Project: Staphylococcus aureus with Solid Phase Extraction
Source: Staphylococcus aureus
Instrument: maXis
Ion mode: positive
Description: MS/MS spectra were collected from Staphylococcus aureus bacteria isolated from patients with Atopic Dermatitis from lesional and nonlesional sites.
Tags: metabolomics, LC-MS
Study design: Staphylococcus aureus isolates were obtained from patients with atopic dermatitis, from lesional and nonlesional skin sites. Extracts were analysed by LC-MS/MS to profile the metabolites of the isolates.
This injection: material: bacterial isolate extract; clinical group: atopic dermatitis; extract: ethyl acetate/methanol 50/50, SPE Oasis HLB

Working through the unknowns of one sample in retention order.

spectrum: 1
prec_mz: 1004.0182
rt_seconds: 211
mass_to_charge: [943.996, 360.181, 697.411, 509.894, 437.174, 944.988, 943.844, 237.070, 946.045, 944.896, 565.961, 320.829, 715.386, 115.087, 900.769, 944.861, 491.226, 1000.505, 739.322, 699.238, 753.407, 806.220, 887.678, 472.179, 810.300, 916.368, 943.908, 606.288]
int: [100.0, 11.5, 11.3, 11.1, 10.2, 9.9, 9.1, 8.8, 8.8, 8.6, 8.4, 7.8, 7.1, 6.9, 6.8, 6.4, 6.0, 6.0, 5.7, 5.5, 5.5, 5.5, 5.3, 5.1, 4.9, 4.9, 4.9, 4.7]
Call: Mass differences fit C2H4O2 to 943.996. Low-mass fragments fit 115.087 C5H11N2O+. No formula scored well. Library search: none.

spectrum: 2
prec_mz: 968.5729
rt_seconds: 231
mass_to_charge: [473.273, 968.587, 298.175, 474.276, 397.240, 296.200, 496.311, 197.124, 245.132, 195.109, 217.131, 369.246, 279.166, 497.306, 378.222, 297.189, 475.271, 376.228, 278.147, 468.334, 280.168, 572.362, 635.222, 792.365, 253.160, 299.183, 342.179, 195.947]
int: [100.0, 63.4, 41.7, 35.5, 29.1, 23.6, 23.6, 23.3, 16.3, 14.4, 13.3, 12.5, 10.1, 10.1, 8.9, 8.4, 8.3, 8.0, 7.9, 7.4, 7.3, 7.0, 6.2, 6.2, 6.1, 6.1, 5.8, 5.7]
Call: Likely formula C49H77N9O11 ([M+H]+, ion C49H78N9O11+). Estimated probability 0.85.
Assigned peaks: 280.168: C19H22NO+ | 968.587: C49H78N9O11+ precursor
Chance of each structure for C49H77N9O11 [M+H]+: CC(C)CC(NC(=O)C(Cc1ccccc1)NC(=O)C1CCCN1C(=O)C1CCCN1C(=O)C(NC(=O)C(NC(=O)C(NC(=O)C1CCCN1C(=O)C(N)C(C)O)C(C)C)C(C)C)C(C)C)C(=O)O (38%) | other (62%)

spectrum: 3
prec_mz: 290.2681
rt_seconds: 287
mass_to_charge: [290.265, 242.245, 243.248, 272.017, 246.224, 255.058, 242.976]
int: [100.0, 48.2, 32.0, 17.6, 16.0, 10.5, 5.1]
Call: Ion formula probably C16H36NO3+.

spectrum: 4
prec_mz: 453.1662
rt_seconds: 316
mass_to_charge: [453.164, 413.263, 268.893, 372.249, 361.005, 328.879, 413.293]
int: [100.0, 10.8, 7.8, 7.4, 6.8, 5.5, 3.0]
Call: Ion formula probably C24H30KO6+. This ion alone may not settle the call.

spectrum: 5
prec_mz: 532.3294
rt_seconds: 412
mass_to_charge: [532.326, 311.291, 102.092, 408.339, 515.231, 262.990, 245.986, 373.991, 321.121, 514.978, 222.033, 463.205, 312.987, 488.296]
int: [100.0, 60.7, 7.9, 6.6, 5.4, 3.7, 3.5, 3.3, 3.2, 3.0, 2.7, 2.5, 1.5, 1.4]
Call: Formula candidates: C27H50NO7S+ (63% of fragment height). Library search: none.

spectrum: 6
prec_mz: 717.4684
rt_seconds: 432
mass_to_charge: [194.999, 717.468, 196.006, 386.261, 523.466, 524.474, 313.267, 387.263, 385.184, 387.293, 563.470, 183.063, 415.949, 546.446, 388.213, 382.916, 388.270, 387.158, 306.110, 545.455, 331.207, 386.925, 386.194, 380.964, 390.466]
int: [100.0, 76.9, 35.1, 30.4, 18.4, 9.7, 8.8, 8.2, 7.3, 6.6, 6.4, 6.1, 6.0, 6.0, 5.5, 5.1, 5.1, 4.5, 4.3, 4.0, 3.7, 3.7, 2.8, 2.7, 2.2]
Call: Ion formula probably C36H71NaO10P+.
Assigned peaks: 563.470: C35H63O5+ | 717.468: C36H71NaO10P+ precursor

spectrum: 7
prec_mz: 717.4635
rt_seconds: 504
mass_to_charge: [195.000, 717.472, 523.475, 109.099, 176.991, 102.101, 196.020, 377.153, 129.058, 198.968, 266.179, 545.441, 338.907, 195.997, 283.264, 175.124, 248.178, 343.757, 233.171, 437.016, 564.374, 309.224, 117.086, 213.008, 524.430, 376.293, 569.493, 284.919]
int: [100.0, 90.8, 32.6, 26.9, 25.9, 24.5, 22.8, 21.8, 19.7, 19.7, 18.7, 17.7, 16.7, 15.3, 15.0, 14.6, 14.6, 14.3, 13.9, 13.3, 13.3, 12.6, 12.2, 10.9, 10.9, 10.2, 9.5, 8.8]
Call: Ion formula probably C36H71NaO10P+. Estimated probability 0.58.
Assigned peaks: 176.991: C3H7NaO5P+ | 283.264: C18H35O2+ | 309.224: C15H33O6+ | 523.475: C33H63O4+ | 717.472: C36H71NaO10P+ precursor

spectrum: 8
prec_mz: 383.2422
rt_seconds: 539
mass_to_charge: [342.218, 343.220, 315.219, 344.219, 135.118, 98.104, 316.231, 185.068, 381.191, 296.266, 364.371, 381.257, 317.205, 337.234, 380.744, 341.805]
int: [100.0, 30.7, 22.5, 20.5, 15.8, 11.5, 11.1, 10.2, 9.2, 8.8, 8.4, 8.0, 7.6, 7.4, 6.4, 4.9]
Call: Low-mass fragments fit 135.118 C10H15+. Formula candidates: C22H31N4O2+ (62% of fragment height). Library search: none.
